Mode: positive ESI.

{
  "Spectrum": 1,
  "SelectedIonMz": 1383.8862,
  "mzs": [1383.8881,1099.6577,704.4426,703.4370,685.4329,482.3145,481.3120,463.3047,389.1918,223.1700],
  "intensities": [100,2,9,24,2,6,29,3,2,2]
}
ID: Best ion formula, uncertain: C76H128NaO20+. Eluted at 1050 s.

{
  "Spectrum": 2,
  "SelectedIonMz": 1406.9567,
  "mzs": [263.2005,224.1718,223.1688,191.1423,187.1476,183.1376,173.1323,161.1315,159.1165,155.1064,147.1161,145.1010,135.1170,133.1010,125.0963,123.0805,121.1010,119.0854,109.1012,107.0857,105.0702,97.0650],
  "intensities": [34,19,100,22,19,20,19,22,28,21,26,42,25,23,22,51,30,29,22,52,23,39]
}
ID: Best ion formula, uncertain: C78H136NO20+. (p = 0.51). Eluted at 1056 s.
Assigned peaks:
97.0650 = C6H9O+
105.0702 = C8H9+
107.0857 = C8H11+
109.1012 = C8H13+
119.0854 = C9H11+

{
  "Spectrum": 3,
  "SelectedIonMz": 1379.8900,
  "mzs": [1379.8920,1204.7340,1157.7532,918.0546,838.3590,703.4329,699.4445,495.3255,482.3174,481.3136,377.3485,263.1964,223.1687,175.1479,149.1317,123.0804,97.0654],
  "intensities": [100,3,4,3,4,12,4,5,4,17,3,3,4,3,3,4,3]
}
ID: Best ion formula, uncertain: C77H128NaO19+. This ion alone may not settle the call. (p = 0.74). Eluted at 1073 s.
Assigned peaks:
97.0654 = C6H9O+
1379.8920 = C77H128NaO19+ precursor

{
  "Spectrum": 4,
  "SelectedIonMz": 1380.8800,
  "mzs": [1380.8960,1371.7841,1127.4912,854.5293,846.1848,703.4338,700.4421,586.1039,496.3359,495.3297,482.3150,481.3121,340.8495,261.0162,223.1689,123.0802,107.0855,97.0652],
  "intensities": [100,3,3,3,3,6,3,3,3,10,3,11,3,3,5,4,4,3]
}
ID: By mass alone: 107.0855 C8H11+, 97.0652 C6H9O+. Eluted at 1074 s.

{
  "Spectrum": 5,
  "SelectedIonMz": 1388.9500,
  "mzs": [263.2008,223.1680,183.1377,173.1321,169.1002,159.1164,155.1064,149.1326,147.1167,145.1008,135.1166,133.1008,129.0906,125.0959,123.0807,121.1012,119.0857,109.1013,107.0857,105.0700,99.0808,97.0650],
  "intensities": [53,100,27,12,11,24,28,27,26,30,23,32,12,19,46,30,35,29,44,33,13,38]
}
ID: Best ion formula, uncertain: C78H134NO19+. This ion alone may not settle the call. (p = 0.80). Eluted at 1099 s.
Assigned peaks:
97.0650 = C6H9O+
99.0808 = C6H11O+
105.0700 = C8H9+
107.0857 = C8H11+
109.1013 = C8H13+
119.0857 = C9H11+
129.0906 = C7H13O2+

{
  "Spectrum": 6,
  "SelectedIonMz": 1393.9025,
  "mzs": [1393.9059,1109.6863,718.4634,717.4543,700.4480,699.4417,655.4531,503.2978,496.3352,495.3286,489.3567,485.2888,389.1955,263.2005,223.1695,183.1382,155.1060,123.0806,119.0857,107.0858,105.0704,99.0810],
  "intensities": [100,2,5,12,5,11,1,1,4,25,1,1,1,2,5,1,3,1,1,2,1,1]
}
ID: By mass alone: 107.0858 C8H11+, 105.0704 C8H9+. Eluted at 1101 s.

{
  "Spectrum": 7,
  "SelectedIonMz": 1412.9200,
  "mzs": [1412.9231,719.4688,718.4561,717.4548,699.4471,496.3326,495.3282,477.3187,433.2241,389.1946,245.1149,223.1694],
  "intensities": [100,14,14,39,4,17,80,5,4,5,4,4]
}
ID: Best ion formula, uncertain: C78H132NaO20+. What was isolated is the M+1 isotope of that ion. Eluted at 1104 s.

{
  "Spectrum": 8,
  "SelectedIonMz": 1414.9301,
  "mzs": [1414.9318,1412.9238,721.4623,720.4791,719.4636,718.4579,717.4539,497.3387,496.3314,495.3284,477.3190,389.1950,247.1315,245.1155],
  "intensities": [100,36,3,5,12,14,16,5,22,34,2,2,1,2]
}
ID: Best ion formula, uncertain: C77H133NNaO20+. This ion alone may not settle the call. Eluted at 1107 s.

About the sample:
Sample origin: Theonella swinhoei
Mass spectrometer: Q Exactive
Preparation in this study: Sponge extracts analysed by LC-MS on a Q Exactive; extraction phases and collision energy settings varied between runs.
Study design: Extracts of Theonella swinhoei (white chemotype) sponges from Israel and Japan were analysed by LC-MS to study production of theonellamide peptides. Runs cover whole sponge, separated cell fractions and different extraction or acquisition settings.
Method: stepped collision energy
Dataset: Theonella swinhoei (white chemotype)
MassIVE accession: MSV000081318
